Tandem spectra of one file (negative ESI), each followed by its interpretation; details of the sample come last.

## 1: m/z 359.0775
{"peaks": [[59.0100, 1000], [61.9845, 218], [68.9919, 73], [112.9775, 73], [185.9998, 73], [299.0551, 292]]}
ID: Ion formula probably C18H15O8-. Much of the strong signal is not assigned to this ion.

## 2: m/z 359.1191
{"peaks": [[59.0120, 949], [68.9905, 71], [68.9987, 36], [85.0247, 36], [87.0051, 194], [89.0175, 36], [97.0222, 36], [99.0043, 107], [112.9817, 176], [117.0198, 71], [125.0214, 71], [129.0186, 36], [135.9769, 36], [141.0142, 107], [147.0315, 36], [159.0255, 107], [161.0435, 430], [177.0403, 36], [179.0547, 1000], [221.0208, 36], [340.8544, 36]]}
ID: The ion at 179.0547 would be the monomer if this is a proton-bound dimer. Mass differences fit C6H12O6 to 179.0547. Fragments with one fitting formula: 59.0120 C2H3O2-.

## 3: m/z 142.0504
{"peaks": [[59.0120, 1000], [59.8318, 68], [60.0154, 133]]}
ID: Ion C6H8NO3-, likely [M-H]- of C6H9NO3; structure open.
Fragment ions: 59.0120: C2H3O2-
